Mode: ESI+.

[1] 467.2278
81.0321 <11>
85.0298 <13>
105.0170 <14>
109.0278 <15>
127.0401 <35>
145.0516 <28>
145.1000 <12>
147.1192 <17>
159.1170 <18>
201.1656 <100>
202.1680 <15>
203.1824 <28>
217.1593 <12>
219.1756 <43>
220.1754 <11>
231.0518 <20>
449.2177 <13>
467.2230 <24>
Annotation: Mass differences fit H2O to 449.2177. Best ion formula, uncertain: C24H35O9+. This scan alone may not settle the call. It comes off at 4.3 min.

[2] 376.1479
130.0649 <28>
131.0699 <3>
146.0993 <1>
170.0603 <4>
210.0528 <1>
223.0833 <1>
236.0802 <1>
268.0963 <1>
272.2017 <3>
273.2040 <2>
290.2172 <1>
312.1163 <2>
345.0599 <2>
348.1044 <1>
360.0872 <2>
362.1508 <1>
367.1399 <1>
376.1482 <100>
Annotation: Fragments with one fitting formula: 130.0649 C9H8N+. Commonly read as 130.0649 (indole methylene), though other structures fit. Candidate ion formulas, none certain: C16H21F3N3O4+ 0.87. Top candidate: [M+H]+ of C16H20F3N3O4. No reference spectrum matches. It comes off at 3.9 min.

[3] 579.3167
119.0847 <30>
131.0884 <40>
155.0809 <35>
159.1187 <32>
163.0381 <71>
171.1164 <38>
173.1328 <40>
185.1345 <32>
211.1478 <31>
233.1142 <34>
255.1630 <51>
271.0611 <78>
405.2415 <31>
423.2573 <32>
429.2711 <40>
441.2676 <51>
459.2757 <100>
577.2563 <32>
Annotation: Ion formula C31H47O10+; adduct and structure open. It comes off at 4.3 min.

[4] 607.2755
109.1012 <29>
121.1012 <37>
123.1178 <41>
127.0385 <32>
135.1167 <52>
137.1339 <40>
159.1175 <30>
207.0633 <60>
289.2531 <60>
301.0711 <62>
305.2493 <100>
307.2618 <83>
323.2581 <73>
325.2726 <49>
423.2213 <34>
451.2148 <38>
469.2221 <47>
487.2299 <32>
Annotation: Best ion formula, uncertain: C31H43O12+. It comes off at 3.8 min.

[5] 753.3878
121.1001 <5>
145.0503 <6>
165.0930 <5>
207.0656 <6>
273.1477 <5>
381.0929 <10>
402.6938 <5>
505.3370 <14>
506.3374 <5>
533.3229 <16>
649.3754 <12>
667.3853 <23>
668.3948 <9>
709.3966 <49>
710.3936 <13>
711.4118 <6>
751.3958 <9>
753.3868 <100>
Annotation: Mass differences fit CO2 to 709.3966, C3H2O3 to 667.3853. No formula scored well. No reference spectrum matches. It comes off at 4.3 min.

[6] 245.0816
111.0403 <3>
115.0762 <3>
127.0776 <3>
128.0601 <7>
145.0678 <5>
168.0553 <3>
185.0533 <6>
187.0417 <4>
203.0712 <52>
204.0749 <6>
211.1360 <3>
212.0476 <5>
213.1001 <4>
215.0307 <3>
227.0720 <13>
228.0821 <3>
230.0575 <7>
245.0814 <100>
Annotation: Mass differences fit H2O to 227.0720, C2H2O to 203.0712. Ion C14H13O4+, likely [M+H]+ of C14H12O4; structure open. This scan alone may not settle the call. (p = 0.81). It comes off at 3.8 min.

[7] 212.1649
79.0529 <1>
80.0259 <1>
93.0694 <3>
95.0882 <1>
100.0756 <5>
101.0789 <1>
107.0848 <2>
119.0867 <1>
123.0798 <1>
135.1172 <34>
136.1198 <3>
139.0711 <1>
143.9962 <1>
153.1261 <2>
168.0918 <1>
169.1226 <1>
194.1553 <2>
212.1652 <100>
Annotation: Ion formula C12H22NO2+; adduct and structure open. This scan alone may not settle the call. (p = 0.98). It comes off at 3.8 min.

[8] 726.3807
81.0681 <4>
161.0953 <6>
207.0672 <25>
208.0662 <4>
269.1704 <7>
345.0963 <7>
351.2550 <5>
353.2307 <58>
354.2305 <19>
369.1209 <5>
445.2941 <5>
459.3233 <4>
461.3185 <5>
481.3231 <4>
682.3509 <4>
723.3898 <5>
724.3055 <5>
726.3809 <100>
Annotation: Ion C34H53N7NaO9+, likely [M+Na]+ of C34H53N7O9; structure open. This scan alone may not settle the call. (p = 0.72). It comes off at 4.5 min.

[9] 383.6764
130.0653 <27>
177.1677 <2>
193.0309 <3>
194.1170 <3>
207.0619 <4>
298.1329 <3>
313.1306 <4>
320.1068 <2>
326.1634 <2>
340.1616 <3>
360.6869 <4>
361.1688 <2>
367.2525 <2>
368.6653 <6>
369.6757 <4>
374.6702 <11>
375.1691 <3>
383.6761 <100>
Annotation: Fragments with one fitting formula: 130.0653 C9H8N+. Commonly read as 130.0653 (indole methylene), though other structures fit. No formula scored well. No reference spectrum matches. It comes off at 3.9 min.

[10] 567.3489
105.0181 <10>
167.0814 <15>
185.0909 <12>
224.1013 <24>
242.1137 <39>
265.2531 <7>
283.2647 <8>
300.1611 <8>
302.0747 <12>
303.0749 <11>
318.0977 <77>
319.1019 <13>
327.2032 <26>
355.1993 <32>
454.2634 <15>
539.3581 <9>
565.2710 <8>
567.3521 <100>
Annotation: Ion C27H47N6O7+, likely [M+H]+ of C27H46N6O7; structure open. Class: Carboxylic acids and derivatives. (p = 0.78). It comes off at 3.7 min.
Structure candidates for C27H46N6O7 [M+H]+, most likely first: 21% Cyclo(glycylleucylvalylleucylprolylseryl), CC(C)CC1N=C(O)C(C(C)C)N=C(O)C(CC(C)C)N=C(O)CN=C(O)C(CO)N=C(O)C2CCCN2C1=O; 79% not listed

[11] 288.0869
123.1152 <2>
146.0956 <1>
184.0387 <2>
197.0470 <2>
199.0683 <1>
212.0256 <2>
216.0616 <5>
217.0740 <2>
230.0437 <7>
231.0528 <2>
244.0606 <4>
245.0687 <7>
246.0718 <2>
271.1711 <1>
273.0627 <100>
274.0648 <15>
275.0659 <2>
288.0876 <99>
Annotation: Ion C15H14NO5+, likely [M+H]+ of C15H13NO5; structure open. This scan alone may not settle the call. (p = 0.73). It comes off at 4.2 min.

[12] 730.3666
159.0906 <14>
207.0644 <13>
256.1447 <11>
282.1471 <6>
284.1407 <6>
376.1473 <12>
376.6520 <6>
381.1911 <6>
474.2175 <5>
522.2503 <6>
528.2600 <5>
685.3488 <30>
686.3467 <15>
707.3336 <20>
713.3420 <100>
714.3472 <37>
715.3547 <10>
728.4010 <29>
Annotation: Mass differences fit NH3 to 713.3420. Candidate ion formulas, none certain: C39H53N3NaO9+ 0.16. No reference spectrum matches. It comes off at 4.0 min.

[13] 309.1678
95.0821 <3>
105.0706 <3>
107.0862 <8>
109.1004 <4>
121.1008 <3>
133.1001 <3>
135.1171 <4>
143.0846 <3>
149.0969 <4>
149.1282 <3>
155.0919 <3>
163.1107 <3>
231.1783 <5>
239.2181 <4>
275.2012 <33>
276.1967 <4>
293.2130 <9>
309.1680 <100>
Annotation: Mass differences fit C6H10O4 to 163.1107. Fragments with one fitting formula: 149.1282 C6H17N2O2+, 135.1171 C10H15+, 121.1008 C9H13+, 107.0862 C8H11+, 105.0706 C8H9+. No formula scored well. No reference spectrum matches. It comes off at 4.2 min.

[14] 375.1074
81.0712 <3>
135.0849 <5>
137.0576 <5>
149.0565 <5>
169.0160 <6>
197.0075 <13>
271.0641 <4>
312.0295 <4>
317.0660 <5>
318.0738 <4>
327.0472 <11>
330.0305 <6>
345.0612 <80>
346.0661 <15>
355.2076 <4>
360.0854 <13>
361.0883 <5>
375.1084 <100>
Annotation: Main product ions: 345.0612 C17H13O8+, 197.0075 C8H5O6+. Ion C19H19O8+, likely [M+H]+ of C19H18O8; structure open. Class: Flavonoids. (p = 0.84). It comes off at 3.8 min.
Structure candidates for C19H18O8 [M+H]+, most likely first: 14% 8,3'-Dihydroxy-5,6,7,4'-tetramethoxyflavone, COc1ccc(-c2cc(=O)c3c(OC)c(OC)c(OC)c(O)c3o2)cc1O; 5% Gardenin D, COc1ccc(-c2cc(=O)c3c(O)c(OC)c(OC)c(OC)c3o2)cc1O; 5% 8-Methoxycirsilineol, COc1cc(-c2cc(=O)c3c(O)c(OC)c(OC)c(OC)c3o2)ccc1O; 4% COc1cc(-c2cc(=O)c3c(OC)c(O)c(OC)c(OC)c3o2)ccc1O; 72% not listed

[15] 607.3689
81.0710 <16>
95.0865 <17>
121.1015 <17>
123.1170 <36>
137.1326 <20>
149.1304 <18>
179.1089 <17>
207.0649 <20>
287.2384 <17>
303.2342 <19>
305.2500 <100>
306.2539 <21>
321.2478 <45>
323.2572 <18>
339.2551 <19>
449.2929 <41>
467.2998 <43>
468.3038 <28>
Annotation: Fragments with one fitting formula: 137.1326 C10H17+, 123.1170 C9H15+, 121.1015 C9H13+. No formula scored well. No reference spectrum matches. It comes off at 4.1 min.

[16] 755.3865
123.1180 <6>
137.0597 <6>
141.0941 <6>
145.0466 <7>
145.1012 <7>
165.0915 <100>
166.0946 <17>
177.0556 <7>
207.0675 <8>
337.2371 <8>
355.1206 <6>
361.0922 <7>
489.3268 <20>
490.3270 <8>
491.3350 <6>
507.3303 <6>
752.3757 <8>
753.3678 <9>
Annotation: Fragments with one fitting formula: 165.0915 C10H13O2+, 145.1012 C11H13+. No formula scored well. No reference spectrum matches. It comes off at 4.0 min.

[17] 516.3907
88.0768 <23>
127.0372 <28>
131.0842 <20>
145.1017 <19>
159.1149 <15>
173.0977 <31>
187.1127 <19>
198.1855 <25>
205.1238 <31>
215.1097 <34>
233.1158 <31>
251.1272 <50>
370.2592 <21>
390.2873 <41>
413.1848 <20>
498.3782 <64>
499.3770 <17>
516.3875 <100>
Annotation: Fragments with one fitting formula: 145.1017 C11H13+. No formula scored well. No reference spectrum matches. It comes off at 3.8 min.

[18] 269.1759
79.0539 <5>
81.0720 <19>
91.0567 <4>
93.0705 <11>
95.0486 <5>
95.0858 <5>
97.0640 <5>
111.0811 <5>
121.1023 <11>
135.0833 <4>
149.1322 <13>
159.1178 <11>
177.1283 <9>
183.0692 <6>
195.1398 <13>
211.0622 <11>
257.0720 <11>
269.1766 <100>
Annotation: Best ion formula, uncertain: C15H25O4+. This scan alone may not settle the call. It comes off at 4.2 min.

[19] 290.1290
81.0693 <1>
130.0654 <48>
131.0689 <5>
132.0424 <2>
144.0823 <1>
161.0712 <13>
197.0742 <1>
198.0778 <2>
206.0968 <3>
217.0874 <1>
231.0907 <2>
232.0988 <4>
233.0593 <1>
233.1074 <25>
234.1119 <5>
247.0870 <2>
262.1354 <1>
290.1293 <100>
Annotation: Ion C18H16N3O+, likely [M+H]+ of C18H15N3O; structure open. (p = 0.90). It comes off at 3.7 min.

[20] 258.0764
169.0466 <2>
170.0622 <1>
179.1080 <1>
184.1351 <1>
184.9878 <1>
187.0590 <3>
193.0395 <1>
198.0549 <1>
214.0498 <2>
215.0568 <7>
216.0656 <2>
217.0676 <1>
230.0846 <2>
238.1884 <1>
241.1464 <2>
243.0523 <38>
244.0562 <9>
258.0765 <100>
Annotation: Ion C14H12NO4+, likely [M+H]+ of C14H11NO4; structure open. This scan alone may not settle the call. (p = 0.86). It comes off at 3.7 min.

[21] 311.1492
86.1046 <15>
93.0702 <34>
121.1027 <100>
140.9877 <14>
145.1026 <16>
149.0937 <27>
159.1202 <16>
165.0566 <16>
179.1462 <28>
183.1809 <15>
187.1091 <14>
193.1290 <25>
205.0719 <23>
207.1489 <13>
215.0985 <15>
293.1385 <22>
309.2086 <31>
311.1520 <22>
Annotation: Mass differences fit H2O to 293.1385. Best ion formula, uncertain: C16H23O6+. Much of the strong signal is not assigned to this ion. It comes off at 3.8 min.

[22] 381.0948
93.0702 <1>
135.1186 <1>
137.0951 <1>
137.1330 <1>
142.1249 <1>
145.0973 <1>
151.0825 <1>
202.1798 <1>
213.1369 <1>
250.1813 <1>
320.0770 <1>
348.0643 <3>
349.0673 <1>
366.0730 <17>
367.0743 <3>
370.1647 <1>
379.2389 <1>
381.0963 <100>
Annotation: Ion C19H18NaO7+, likely [M+Na]+ of C19H18O7; structure open. It comes off at 4.0 min.

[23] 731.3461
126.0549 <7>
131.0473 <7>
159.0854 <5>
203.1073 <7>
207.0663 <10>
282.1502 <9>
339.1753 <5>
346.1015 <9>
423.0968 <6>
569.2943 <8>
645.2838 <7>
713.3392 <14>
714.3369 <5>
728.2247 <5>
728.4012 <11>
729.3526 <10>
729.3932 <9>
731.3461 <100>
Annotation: Mass differences fit C6H10O5 to 569.2943. Fragments with one fitting formula: 126.0549 C6H8NO2+. No formula scored well. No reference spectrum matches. It comes off at 4.0 min.

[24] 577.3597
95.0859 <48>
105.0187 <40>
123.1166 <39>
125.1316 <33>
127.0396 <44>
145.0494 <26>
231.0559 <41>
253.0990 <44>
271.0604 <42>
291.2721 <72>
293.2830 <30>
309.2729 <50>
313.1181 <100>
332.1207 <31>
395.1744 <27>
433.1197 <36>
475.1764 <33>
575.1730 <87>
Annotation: Best ion formula, uncertain: C29H53O11+. Another ion of the same compound would help confirm this. Much of the strong signal is not assigned to this ion. It comes off at 4.1 min.

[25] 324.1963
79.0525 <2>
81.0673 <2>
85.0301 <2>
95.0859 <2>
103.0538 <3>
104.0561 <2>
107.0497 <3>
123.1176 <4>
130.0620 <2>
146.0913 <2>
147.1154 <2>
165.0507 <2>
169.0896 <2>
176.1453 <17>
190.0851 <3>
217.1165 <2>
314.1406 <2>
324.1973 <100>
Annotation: Peaks explained: 123.1176 C9H15+, 103.0538 C8H7+. Best ion formula, uncertain: C21H26NO2+. It comes off at 4.4 min.

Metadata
Organism: Citrus sinensis
MS platform: maXis 4G
Preparation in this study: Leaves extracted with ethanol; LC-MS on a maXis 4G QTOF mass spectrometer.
Sample: material: leaf; extract: ethanol; method: maXis 4G LC-MS
Project: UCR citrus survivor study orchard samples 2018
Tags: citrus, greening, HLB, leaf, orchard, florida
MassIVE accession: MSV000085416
